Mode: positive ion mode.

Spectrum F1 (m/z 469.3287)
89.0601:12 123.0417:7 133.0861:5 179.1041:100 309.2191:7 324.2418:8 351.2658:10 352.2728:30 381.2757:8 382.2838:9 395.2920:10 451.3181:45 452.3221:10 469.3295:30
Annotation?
Ion formula probably C28H46NaO4+. RT 1268 s.
Annotated peaks: m/z 469.3295 C28H46NaO4+ precursor; m/z 451.3181 C28H44NaO3+ (loss of H2O); m/z 395.2920 C25H40NaO2+ (loss of C3H6O2); m/z 351.2658 C23H36NaO+; m/z 309.2191 C20H30NaO+; m/z 179.1041 C9H16NaO2+; m/z 123.0417 C5H8NaO2+

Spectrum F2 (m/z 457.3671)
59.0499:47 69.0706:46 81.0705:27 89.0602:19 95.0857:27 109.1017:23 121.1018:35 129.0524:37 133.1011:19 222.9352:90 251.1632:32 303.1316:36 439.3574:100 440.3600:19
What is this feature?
Ion C30H49O3+, likely [M+H]+ of C30H48O3; structure open. RT 1265 s.
Annotated peaks: m/z 439.3574 C30H47O2+ (loss of H2O); m/z 133.1011 C10H13+; m/z 121.1018 C9H13+; m/z 109.1017 C8H13+; m/z 95.0857 C7H11+; m/z 81.0705 C6H9+; m/z 69.0706 C5H9+; m/z 59.0499 C3H7O+

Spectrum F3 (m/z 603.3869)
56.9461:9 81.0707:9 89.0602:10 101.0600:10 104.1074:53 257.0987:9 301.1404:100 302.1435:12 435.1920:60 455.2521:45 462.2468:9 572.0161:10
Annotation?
Fragments with one fitting formula: 104.1074 C5H14NO+, 101.0600 C5H9O2+, 89.0602 C4H9O2+, 81.0707 C6H9+. RT 1252 s.

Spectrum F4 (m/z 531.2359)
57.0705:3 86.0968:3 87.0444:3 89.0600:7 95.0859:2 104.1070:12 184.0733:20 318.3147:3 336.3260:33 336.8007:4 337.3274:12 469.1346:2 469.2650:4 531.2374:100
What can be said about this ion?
Fragments with one fitting formula: 104.1070 C5H14NO+, 95.0859 C7H11+, 89.0600 C4H9O2+, 87.0444 C4H7O2+, 86.0968 C5H12N+, 57.0705 C4H9+. RT 1273 s.

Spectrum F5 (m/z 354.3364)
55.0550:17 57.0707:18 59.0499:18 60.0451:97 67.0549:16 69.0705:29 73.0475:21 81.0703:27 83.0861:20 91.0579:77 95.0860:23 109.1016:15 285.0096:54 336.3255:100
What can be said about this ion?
Composition C22H44NO2+; not identified further. RT 1265 s.
Annotated peaks: m/z 109.1016 C8H13+; m/z 95.0860 C7H11+; m/z 83.0861 C6H11+; m/z 81.0703 C6H9+; m/z 69.0705 C5H9+; m/z 67.0549 C5H7+; m/z 60.0451 C2H6NO+; m/z 59.0499 C3H7O+; m/z 57.0707 C4H9+; m/z 55.0550 C4H7+

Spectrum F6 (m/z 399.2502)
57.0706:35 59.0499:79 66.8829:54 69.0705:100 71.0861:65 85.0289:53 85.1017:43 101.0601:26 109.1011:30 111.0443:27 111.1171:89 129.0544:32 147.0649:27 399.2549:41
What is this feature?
Ion formula probably C25H35O4+. RT 1259 s.
Annotated peaks: m/z 399.2549 C25H35O4+ precursor; m/z 147.0649 C6H11O4+; m/z 129.0544 C6H9O3+; m/z 111.1171 C8H15+; m/z 111.0443 C6H7O2+; m/z 109.1011 C8H13+; m/z 101.0601 C5H9O2+; m/z 85.1017 C6H13+; m/z 85.0289 C4H5O2+; m/z 71.0861 C5H11+; m/z 69.0705 C5H9+; m/z 59.0499 C3H7O+; m/z 57.0706 C4H9+

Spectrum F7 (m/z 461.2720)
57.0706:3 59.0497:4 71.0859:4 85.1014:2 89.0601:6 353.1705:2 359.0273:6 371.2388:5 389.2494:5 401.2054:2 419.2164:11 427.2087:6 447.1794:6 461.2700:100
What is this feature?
Fragments with one fitting formula: 89.0601 C4H9O2+, 85.1014 C6H13+, 71.0859 C5H11+, 59.0497 C3H7O+, 57.0706 C4H9+. RT 1291 s.

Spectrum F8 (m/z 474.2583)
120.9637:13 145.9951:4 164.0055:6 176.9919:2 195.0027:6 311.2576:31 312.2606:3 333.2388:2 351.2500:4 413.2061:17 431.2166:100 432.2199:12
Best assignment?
A weak lead: LPE 16:1, C21H42NO7P, [M+Na]+. RT 1294 s.
Annotated peaks: m/z 431.2166 C19H37NaO7P+ (loss of C2H5N); m/z 413.2061 C19H35NaO6P+ (loss of C2H7NO); m/z 195.0027 C3H9NaO6P+

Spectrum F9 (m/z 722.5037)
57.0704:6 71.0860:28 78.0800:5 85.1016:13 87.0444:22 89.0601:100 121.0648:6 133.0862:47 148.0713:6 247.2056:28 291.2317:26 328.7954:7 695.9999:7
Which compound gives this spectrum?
[M+NH4]+ of C37H68O12; a weak lead is CCCCCCCCCc1ccc(OCCOCCOCCOCCOCCOCCOCCOCCOCCOCCOCCO)cc1 or something close to it. Class: Phenol ethers. RT 1263 s.
Ranked candidates for C37H68O12 [M+NH4]+: CCCCCCCCCc1ccc(OCCOCCOCCOCCOCCOCCOCCOCCOCCOCCOCCO)cc1: 0.37; CCCCCCC(C)(C)c1ccc(OCCOCCOCCOCCOCCOCCOCCOCCOCCOCCOCCO)cc1: 0.11; CCC(C)CCC(CC)c1ccc(OCCOCCOCCOCCOCCOCCOCCOCCOCCOCCOCCO)cc1: 0.06; not listed: 0.46
Annotated peaks: m/z 291.2317 C19H31O2+; m/z 247.2056 C17H27O+; m/z 133.0862 C6H13O3+; m/z 121.0648 C8H9O+; m/z 89.0601 C4H9O2+; m/z 87.0444 C4H7O2+; m/z 85.1016 C6H13+; m/z 71.0860 C5H11+; m/z 57.0704 C4H9+

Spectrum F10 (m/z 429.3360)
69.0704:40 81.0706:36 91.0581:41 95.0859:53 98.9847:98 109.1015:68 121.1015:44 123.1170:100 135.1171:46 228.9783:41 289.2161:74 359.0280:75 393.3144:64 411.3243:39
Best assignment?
Ion C28H45O3+, likely [M+H]+ of C28H44O3; structure open. RT 1260 s.
Ranked candidates for C28H44O3 [M+H]+: 1alpha,25-dihydroxyvitamin D2, C=C1C(=CC=C2CCCC3(C)C2CCC3C(C)C=CC(C)C(C)(C)O)CC(O)CC1O: 0.10; C=C1CCC(O)CC1=CC=C1CCCC2(C)C1CCC2C(C)C=CC(C)(O)C(C)(C)O: 0.04; C=C1C(=CC=C2CCCC3(C)C2CCC3C(C)C=CCCC(C)(C)O)CC(O)CC1O: 0.03; not listed: 0.83
Annotated peaks: m/z 289.2161 C19H29O2+; m/z 135.1171 C10H15+; m/z 123.1170 C9H15+; m/z 121.1015 C9H13+; m/z 109.1015 C8H13+; m/z 95.0859 C7H11+; m/z 81.0706 C6H9+; m/z 69.0704 C5H9+

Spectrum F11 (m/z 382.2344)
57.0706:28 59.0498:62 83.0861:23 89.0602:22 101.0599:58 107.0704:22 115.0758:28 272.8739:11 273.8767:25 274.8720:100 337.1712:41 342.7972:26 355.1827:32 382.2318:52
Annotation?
Fragments with one fitting formula: 115.0758 C6H11O2+, 107.0704 C4H11O3+, 101.0599 C5H9O2+, 89.0602 C4H9O2+, 83.0861 C6H11+, 59.0498 C3H7O+, 57.0706 C4H9+. RT 1254 s.

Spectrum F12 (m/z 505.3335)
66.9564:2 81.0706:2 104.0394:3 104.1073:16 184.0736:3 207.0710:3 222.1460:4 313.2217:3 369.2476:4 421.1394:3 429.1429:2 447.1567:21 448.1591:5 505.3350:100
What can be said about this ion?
Composition C24H50NaO9+; not identified further. This ion alone may not settle the call. RT 1294 s.

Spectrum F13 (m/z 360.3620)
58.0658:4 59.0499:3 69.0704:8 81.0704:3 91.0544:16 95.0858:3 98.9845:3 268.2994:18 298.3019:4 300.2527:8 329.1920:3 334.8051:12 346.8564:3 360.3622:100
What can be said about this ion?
Composition C25H46N+; not identified further. RT 1274 s.

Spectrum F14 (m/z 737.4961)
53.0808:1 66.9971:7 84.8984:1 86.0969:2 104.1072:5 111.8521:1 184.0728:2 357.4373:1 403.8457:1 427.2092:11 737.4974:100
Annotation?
Fragments with one fitting formula: 104.1072 C5H14NO+, 86.0969 C5H12N+. RT 1290 s.

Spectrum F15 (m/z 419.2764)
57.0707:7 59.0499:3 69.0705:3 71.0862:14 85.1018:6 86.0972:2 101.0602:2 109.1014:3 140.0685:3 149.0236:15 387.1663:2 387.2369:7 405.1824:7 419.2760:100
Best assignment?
Fragments with one fitting formula: 109.1014 C8H13+, 101.0602 C5H9O2+, 86.0972 C5H12N+, 85.1018 C6H13+, 71.0862 C5H11+, 69.0705 C5H9+, 59.0499 C3H7O+, 57.0707 C4H9+. RT 1255 s.

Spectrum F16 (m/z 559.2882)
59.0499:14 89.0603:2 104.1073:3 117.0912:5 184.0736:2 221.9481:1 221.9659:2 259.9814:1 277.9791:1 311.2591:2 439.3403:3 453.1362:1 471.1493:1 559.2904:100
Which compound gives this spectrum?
Fragments with one fitting formula: 117.0912 C6H13O2+, 104.1073 C5H14NO+, 89.0603 C4H9O2+, 59.0499 C3H7O+. RT 1288 s.

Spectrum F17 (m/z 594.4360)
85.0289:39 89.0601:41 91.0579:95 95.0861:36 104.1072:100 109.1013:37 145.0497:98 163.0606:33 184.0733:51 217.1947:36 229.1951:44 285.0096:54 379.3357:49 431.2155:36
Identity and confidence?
Fragments with one fitting formula: 163.0606 C6H11O5+, 109.1013 C8H13+, 104.1072 C5H14NO+, 95.0861 C7H11+, 89.0601 C4H9O2+, 85.0289 C4H5O2+. RT 1270 s.

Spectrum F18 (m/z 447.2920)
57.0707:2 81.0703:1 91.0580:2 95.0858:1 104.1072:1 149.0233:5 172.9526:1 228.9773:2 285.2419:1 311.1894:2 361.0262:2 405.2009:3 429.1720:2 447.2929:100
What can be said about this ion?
Fragments with one fitting formula: 104.1072 C5H14NO+, 95.0858 C7H11+, 81.0703 C6H9+, 57.0707 C4H9+. RT 1295 s.

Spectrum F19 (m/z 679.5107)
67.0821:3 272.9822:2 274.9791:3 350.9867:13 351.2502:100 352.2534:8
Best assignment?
Ion formula probably C38H72NaO8+. RT 1292 s.
Annotated peaks: m/z 351.2502 C19H36NaO4+

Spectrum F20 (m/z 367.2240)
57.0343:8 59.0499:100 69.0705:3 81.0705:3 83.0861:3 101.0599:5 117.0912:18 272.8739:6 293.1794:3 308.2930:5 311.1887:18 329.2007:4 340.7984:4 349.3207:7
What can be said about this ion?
Probably MG 16:1, C19H36O4, as [M+K]+. This ion alone may not settle the call. RT 1291 s.
Annotated peaks: m/z 117.0912 C6H13O2+; m/z 101.0599 C5H9O2+; m/z 59.0499 C3H7O+; m/z 57.0343 C3H5O+

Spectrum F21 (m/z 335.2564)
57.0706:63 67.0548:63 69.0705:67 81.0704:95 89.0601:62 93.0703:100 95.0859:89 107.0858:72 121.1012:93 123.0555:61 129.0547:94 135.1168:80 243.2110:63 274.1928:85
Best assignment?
Ion formula probably C21H35O3+. RT 1296 s.
Annotated peaks: m/z 274.1928 C18H26O2+•; m/z 243.2110 C18H27+ (loss of C3H8O3); m/z 135.1168 C10H15+; m/z 129.0547 C6H9O3+; m/z 121.1012 C9H13+; m/z 107.0858 C8H11+; m/z 95.0859 C7H11+; m/z 93.0703 C7H9+; m/z 81.0704 C6H9+; m/z 69.0705 C5H9+; m/z 67.0548 C5H7+; m/z 57.0706 C4H9+

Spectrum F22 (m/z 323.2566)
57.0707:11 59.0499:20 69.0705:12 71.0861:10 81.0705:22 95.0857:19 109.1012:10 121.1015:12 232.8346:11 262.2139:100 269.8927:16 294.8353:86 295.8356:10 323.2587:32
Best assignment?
Ion formula probably C20H35O3+. The call may need more than this one scan. Much of the strong signal is not assigned to this ion. RT 1276 s.

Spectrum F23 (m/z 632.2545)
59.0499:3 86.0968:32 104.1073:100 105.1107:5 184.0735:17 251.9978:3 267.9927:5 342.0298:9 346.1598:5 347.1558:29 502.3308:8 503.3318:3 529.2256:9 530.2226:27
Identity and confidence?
Fragments with one fitting formula: 104.1073 C5H14NO+, 86.0968 C5H12N+. RT 1278 s.

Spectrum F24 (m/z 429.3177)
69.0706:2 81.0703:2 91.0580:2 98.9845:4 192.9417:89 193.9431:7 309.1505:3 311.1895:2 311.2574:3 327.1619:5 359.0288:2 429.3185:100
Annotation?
Composition C22H46NaO6+; not identified further. This ion alone may not settle the call. RT 1294 s.

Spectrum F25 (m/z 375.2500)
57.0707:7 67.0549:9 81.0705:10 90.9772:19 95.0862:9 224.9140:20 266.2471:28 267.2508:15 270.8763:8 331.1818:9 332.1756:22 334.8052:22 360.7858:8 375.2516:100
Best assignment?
Fragments with one fitting formula: 95.0862 C7H11+, 81.0705 C6H9+, 67.0549 C5H7+, 57.0707 C4H9+. RT 1257 s.

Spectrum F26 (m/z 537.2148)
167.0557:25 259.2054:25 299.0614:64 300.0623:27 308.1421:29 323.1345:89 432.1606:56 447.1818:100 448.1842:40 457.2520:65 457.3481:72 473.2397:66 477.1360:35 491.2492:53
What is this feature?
No annotation. RT 1262 s.

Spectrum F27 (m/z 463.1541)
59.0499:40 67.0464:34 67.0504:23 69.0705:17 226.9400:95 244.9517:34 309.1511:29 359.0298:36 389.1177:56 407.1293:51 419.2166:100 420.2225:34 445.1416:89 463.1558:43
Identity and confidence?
Fragments with one fitting formula: 69.0705 C5H9+, 59.0499 C3H7O+. RT 1267 s.

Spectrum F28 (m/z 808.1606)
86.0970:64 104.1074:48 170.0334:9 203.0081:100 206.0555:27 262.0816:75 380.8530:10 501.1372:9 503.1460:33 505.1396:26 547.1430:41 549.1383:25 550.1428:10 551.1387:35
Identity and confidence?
Fragments with one fitting formula: 104.1074 C5H14NO+, 86.0970 C5H12N+. RT 1285 s.

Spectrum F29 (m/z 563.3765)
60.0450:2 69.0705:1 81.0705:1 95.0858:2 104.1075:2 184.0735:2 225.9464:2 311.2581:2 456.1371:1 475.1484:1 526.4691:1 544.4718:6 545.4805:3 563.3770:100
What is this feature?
Fragments with one fitting formula: 104.1075 C5H14NO+, 95.0858 C7H11+, 81.0705 C6H9+, 69.0705 C5H9+, 60.0450 C2H6NO+. RT 1267 s.

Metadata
Sample origin: Bathymodiolus azoricus
Acquired on: Q Exactive
Preparation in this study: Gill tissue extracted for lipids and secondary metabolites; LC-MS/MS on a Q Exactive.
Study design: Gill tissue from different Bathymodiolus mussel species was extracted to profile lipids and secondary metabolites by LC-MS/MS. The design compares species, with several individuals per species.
Material: gill tissue
Data set: Bathymodiolus comp
